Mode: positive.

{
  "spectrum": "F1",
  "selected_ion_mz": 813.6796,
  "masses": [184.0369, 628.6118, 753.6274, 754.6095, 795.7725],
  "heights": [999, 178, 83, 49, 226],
  "assignment": ["C4H11NO5P+", "", "C44H86N2O5P+", "C44H85NO6P+", ""]
}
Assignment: Likely formula C47H93N2O6P ([M+H]+, ion C47H94N2O6P+). A better scan would help confirm this. (p = 0.74). tR 65.4 min.

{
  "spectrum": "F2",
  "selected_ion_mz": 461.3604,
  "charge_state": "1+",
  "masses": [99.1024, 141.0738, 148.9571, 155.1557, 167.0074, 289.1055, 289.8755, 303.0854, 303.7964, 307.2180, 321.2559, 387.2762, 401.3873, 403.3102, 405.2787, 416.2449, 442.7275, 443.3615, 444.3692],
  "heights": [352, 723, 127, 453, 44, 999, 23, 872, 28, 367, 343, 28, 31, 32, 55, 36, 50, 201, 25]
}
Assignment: The ion is C29H49O4+. A better scan would help confirm this. Some main peaks are unassigned, so the spectrum may be mixed. tR 65.7 min.

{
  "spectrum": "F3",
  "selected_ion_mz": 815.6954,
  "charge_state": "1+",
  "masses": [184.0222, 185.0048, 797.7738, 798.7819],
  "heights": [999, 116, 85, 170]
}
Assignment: Tentative composition C47H96N2O6P+. tR 65.8 min.

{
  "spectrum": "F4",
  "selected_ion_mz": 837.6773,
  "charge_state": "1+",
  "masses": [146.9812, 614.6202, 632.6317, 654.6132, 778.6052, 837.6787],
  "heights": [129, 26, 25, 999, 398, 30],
  "assignment": ["C2H5NaO4P+", "", "", "", "C44H86NNaO6P+", "C47H95N2NaO6P+ (precursor)"]
}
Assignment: Likely the lipid SM 42:1;O2 (C47H95N2O6P, [M+Na]+). (p = 0.83). tR 65.9 min.

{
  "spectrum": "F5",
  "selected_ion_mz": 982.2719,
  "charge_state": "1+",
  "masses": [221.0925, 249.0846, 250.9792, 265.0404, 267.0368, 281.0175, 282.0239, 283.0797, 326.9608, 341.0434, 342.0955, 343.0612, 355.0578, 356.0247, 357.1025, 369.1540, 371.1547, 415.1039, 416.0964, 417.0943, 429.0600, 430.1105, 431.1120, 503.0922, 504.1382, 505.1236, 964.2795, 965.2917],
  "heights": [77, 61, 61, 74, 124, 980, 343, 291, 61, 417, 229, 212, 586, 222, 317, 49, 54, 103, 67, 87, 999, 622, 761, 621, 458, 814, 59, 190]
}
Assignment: Likely siloxane background ion. A better scan would help confirm this. (p = 0.93). tR 66.4 min.

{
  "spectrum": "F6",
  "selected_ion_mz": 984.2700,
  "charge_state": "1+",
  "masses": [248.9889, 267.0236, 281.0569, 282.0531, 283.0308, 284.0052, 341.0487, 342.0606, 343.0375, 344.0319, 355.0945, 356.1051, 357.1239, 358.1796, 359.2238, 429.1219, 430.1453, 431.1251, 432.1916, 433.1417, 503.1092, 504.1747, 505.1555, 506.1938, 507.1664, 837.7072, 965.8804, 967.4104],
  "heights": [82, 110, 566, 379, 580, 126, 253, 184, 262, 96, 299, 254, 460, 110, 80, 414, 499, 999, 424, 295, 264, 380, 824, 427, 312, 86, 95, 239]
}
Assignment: Likely siloxane background ion. A better scan would help confirm this. (p = 0.93). tR 66.4 min.

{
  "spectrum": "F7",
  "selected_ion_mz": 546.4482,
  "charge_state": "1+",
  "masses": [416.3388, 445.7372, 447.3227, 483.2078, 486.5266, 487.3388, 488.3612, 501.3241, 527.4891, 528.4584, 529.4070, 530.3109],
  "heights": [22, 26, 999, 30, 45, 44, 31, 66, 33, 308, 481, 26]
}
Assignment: Tentative composition C34H60NO4+. A better scan would help confirm this. Some main peaks are unassigned, so the spectrum may be mixed. tR 66.5 min.

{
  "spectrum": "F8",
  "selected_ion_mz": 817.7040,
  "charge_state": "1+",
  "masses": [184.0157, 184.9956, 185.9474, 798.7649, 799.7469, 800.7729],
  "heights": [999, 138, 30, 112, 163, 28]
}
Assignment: Tentative composition C47H96N2O6P+. What was isolated is the M+2 isotope of that ion. (p = 0.62). tR 66.8 min.

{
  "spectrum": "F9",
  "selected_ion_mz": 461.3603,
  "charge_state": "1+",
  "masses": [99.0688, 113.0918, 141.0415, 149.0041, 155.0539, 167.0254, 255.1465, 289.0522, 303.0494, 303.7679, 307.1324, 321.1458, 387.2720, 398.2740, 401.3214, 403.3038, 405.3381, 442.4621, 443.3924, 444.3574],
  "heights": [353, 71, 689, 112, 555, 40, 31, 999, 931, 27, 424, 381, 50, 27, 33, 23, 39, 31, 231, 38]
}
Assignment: The ion is C29H49O4+. A better scan would help confirm this. Some main peaks are unassigned, so the spectrum may be mixed. tR 66.8 min.

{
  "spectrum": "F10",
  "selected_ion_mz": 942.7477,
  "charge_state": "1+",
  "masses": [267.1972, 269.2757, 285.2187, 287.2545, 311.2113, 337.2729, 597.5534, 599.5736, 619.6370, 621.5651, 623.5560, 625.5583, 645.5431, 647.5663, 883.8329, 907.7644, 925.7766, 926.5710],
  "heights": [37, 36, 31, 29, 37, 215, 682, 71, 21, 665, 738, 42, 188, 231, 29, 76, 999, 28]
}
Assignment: Tentative composition C61H100NO6+. tR 67.0 min.

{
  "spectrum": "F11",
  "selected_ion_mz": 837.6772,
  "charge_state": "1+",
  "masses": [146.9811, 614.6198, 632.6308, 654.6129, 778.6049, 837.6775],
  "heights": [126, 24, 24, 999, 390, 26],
  "assignment": ["C2H5NaO4P+", "", "", "", "C44H86NNaO6P+", "C47H95N2NaO6P+ (precursor)"]
}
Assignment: Likely the lipid SM 42:1;O2 (C47H95N2O6P, [M+Na]+). (p = 0.83). tR 67.0 min.

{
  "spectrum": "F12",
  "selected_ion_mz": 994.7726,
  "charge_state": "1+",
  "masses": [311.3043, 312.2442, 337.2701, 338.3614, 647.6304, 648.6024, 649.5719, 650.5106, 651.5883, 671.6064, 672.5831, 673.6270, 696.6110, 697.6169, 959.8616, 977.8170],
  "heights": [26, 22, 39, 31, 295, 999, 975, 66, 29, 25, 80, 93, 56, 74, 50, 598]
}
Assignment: Tentative composition C65H102NO6+. tR 67.0 min.

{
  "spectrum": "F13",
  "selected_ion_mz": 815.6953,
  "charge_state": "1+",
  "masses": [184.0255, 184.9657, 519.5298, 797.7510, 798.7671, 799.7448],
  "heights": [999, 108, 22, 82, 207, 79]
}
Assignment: Tentative composition C47H96N2O6P+. tR 67.1 min.

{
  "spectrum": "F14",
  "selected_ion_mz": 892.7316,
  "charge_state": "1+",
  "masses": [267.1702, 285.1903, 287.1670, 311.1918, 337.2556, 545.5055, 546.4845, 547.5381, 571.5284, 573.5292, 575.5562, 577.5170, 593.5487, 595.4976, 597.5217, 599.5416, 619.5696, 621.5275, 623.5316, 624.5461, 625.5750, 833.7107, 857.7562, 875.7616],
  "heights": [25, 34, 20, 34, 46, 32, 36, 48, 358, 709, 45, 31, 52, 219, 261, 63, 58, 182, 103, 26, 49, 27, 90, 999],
  "assignment": ["", "", "", "", "C17H37O6+", "", "", "", "C35H71O5+", "", "", "", "C38H73O4+", "", "C40H69O3+", "", "", "C38H71NO5+•", "", "", "C39H77O5+", "", "", ""]
}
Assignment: The ion is C57H98NO6+. A better scan would help confirm this. (p = 0.98). tR 67.1 min.

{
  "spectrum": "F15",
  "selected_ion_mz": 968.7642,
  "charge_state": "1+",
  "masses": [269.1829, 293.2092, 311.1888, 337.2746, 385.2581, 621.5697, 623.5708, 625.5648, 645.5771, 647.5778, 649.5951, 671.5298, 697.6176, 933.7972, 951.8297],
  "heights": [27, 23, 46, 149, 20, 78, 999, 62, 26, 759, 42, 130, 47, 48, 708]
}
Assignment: The ion is C63H102NO6+. A better scan would help confirm this. tR 67.3 min.

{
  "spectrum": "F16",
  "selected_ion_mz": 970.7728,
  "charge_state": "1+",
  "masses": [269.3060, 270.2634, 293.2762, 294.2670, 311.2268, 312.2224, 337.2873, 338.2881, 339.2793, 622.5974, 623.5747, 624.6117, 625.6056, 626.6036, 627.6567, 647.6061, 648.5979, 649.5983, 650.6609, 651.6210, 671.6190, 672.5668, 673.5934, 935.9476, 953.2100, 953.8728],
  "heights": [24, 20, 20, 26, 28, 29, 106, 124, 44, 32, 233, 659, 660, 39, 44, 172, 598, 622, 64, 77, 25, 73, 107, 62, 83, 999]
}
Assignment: Tentative composition C63H102NO6+. What was isolated is the M+2 isotope of that ion. tR 67.4 min.

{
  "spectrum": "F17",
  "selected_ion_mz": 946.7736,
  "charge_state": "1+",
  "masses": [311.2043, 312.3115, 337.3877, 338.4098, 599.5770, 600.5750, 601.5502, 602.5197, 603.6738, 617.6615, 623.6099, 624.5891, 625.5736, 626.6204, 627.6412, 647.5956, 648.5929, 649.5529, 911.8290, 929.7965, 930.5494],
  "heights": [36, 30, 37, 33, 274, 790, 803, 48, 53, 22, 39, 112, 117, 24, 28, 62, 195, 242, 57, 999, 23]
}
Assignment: Tentative composition C61H102NO6+. What was isolated is the M+2 isotope of that ion. tR 67.7 min.

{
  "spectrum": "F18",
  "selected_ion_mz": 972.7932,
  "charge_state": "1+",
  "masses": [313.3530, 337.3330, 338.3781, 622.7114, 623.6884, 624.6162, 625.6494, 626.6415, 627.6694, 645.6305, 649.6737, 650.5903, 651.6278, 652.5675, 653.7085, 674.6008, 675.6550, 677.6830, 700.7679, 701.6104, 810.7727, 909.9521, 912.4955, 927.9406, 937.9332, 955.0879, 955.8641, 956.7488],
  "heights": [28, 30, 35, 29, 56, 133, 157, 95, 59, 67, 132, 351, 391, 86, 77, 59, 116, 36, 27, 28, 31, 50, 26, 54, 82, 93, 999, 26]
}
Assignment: Tentative composition C63H106NO6+. A better scan would help confirm this. tR 67.8 min.

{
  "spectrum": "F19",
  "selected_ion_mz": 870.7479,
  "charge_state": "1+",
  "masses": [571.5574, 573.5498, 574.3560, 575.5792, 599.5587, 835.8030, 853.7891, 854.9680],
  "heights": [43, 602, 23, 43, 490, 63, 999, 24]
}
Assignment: The ion is C53H101NNaO6+. This ion alone may not settle the call. tR 68.1 min.

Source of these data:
Sample origin: Mus musculus
Mass spectrometer: LTQ Orbitrap Velos Pro
Method: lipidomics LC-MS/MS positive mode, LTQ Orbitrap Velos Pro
Time: 7 days
Material: lung
Dataset: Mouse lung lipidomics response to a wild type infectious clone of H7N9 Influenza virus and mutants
